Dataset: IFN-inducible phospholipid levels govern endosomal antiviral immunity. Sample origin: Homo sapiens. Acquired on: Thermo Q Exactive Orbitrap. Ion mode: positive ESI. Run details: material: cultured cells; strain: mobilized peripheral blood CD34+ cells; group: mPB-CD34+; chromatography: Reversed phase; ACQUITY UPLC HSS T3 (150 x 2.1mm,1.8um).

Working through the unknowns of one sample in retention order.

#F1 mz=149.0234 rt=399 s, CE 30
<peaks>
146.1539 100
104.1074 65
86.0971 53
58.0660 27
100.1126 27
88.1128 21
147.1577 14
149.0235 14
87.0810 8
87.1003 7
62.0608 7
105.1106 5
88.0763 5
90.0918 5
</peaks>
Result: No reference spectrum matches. Formula: undetermined.

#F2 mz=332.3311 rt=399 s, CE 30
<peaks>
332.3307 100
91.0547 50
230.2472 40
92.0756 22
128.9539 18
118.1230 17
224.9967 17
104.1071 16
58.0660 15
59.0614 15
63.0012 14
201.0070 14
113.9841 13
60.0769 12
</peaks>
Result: Ion formula probably C23H42N+. Much of the strong signal is not assigned to this ion.

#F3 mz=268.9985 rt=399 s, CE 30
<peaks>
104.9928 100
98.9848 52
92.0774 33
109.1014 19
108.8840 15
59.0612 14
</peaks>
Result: Reads as salt cluster ion (C6H9O6Na4+).

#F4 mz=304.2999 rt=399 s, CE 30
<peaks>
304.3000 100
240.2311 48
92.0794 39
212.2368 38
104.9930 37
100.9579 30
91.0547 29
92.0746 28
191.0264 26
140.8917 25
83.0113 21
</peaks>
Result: Ion formula C21H38N+; adduct and structure open. This scan alone may not settle the call. Much of the strong signal is not assigned to this ion.

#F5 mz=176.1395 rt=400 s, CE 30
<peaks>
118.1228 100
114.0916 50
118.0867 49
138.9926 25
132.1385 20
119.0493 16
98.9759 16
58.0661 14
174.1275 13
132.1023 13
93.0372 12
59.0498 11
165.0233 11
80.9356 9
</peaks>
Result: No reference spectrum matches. Tentative formulas, best first: C7H18N3O2+ (54% of fragment height). Top candidate: [M+H]+ of C7H17N3O2. Under C7H18N3O2+: main product ions: 132.1023 C6H14NO2+, 118.1228 C6H16NO+, 118.0867 C5H12NO2+, 114.0916 C6H12NO+, 59.0498 C3H7O+, 58.0661 C3H8N+.

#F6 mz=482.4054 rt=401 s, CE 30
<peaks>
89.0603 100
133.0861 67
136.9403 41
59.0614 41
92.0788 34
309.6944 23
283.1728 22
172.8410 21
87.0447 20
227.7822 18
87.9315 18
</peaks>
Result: Ion formula probably C25H56NO7+. The call may need more than this one scan.

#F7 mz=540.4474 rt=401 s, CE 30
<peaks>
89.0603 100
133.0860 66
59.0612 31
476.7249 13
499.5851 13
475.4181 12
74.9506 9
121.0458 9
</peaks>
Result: Ion C28H62NO8+, likely [M+NH4]+ of C28H58O8; structure open. Class: Organooxygen compounds.
Chance of each structure for C28H58O8 [M+NH4]+: CCCCCCCCCCCCCCOCCOCCOCCOCCOCCOCCOCCO 0.33; not listed 0.67

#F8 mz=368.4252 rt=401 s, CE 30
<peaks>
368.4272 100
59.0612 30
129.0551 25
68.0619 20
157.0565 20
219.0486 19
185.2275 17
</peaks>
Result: Ion formula probably C25H54N+.

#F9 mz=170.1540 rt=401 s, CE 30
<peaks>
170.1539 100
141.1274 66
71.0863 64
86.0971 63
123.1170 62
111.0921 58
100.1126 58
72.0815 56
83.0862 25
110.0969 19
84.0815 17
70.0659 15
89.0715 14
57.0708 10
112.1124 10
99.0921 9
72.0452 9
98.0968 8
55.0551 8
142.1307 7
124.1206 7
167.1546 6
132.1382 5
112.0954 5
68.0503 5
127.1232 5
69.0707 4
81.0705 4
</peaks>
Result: Ion C10H20NO+, likely [M+H]+ of C10H19NO; structure open.
Peak assignments: 170.1539 C10H20NO+ precursor; 141.1274 C9H17O+ (loss of CH3N); 132.1382 C7H18NO+ (loss of C3H2); 123.1170 C9H15+ (loss of CH5NO); 112.1124 C7H14N+ (loss of C3H6O); 110.0969 C7H12N+ (loss of C3H8O); 100.1126 C6H14N+ (loss of C4H6O); 98.0968 C6H12N+ (loss of C4H8O); 86.0971 C5H12N+ (loss of C5H8O); 84.0815 C5H10N+ (loss of C5H10O); 83.0862 C6H11+ (loss of C4H9NO); 81.0705 C6H9+ (loss of C4H11NO); 72.0815 C4H10N+ (loss of C6H10O); 72.0452 C3H6NO+ (loss of C7H14); 71.0863 C5H11+ (loss of C5H9NO); 70.0659 C4H8N+ (loss of C6H12O); 69.0707 C5H9+ (loss of C5H11NO); 68.0503 C4H6N+ (loss of C6H14O); 57.0708 C4H9+ (loss of C6H11NO); 55.0551 C4H7+ (loss of C6H13NO)

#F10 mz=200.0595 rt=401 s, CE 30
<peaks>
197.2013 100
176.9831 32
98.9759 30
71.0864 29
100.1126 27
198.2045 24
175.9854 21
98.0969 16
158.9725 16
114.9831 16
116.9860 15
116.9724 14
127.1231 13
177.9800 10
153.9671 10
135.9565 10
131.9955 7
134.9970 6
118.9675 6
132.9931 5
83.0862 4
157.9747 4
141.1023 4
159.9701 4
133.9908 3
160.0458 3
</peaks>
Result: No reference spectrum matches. Formula: undetermined. The spectrum may be mixed.

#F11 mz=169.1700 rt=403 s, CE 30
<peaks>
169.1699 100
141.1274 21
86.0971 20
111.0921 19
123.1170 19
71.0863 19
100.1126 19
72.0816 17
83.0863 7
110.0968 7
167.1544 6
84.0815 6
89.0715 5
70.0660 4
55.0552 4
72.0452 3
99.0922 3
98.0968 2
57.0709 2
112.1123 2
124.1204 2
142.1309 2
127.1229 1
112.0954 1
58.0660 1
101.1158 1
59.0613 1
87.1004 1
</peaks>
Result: Ion formula probably C10H21N2+.
Peak assignments: 169.1699 C10H21N2+ precursor; 127.1229 C7H15N2+ (loss of C3H6); 123.1170 C9H15+ (loss of CH6N2); 112.1123 C7H14N+ (loss of C3H7N); 111.0921 C6H11N2+ (loss of C4H10); 110.0968 C7H12N+ (loss of C3H9N); 100.1126 C6H14N+ (loss of C4H7N); 99.0922 C5H11N2+ (loss of C5H10); 98.0968 C6H12N+ (loss of C4H9N); 86.0971 C5H12N+ (loss of C5H9N); 84.0815 C5H10N+ (loss of C5H11N); 83.0863 C6H11+ (loss of C4H10N2); 72.0816 C4H10N+ (loss of C6H11N); 71.0863 C5H11+ (loss of C5H10N2); 70.0660 C4H8N+ (loss of C6H13N); 59.0613 C2H7N2+ (loss of C8H14); 58.0660 C3H8N+ (loss of C7H13N); 57.0709 C4H9+ (loss of C6H12N2); 55.0552 C4H7+ (loss of C6H14N2)

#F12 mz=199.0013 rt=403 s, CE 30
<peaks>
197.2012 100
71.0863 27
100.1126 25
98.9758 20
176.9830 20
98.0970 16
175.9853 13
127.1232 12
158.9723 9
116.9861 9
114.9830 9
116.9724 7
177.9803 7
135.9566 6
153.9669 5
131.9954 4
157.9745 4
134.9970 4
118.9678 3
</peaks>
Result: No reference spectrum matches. Formula: undetermined. The spectrum may be mixed.

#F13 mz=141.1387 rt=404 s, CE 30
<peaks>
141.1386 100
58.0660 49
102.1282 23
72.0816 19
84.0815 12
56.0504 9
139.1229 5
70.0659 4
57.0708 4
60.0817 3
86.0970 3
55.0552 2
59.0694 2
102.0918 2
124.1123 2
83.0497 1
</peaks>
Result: Ion C8H17N2+, likely [M+H]+ of C8H16N2; structure open.
Peak assignments: 141.1386 C8H17N2+ precursor; 102.1282 C6H16N+ (loss of C2HN); 86.0970 C5H12N+ (loss of C3H5N); 84.0815 C5H10N+ (loss of C3H7N); 72.0816 C4H10N+ (loss of C4H7N); 70.0659 C4H8N+ (loss of C4H9N); 60.0817 C3H10N+ (loss of C5H7N); 58.0660 C3H8N+ (loss of C5H9N); 57.0708 C4H9+ (loss of C4H8N2); 56.0504 C3H6N+ (loss of C5H11N)

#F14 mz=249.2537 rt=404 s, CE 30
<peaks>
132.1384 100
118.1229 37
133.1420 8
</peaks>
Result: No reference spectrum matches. Formula: undetermined. By mass alone: 132.1384 C7H18NO+, 118.1229 C6H16NO+.

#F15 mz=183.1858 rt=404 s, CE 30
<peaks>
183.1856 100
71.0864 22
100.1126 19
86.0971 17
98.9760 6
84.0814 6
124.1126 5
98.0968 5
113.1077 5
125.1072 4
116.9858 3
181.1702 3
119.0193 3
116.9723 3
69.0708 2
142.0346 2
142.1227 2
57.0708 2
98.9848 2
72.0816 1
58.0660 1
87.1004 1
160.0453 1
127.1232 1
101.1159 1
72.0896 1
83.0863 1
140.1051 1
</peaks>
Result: Ion C11H23N2+, likely [M+H]+ of C11H22N2; structure open.
Peak assignments: 183.1856 C11H23N2+ precursor; 127.1232 C7H15N2+ (loss of C4H8); 125.1072 C7H13N2+ (loss of C4H10); 124.1126 C8H14N+ (loss of C3H9N); 113.1077 C6H13N2+ (loss of C5H10); 100.1126 C6H14N+ (loss of C5H9N); 98.0968 C6H12N+ (loss of C5H11N); 86.0971 C5H12N+ (loss of C6H11N); 84.0814 C5H10N+ (loss of C6H13N); 83.0863 C6H11+ (loss of C5H12N2); 72.0816 C4H10N+ (loss of C7H13N); 71.0864 C5H11+ (loss of C6H12N2); 69.0708 C5H9+ (loss of C6H14N2); 58.0660 C3H8N+ (loss of C8H15N); 57.0708 C4H9+ (loss of C7H14N2)

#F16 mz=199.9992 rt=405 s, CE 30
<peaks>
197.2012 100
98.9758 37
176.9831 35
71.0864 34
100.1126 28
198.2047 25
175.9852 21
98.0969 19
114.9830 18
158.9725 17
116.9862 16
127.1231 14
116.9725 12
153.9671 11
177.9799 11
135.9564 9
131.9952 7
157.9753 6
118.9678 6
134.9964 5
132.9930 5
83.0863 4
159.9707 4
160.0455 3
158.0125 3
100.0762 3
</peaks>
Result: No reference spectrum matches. Formula: undetermined. The spectrum may be mixed.

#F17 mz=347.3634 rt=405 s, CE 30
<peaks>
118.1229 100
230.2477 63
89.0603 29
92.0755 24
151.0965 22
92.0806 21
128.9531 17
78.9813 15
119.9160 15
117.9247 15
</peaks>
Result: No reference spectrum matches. Formula: undetermined. By mass alone: 118.1229 C6H16NO+, 89.0603 C4H9O2+.

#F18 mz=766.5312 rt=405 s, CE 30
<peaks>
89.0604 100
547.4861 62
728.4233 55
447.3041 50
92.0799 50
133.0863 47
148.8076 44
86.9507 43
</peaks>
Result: Ion formula probably C39H76NO13+.

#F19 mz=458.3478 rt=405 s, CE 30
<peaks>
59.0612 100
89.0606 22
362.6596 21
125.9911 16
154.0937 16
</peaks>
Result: Ion formula probably C25H48NO6+. This scan alone may not settle the call. Much of the strong signal is not assigned to this ion.
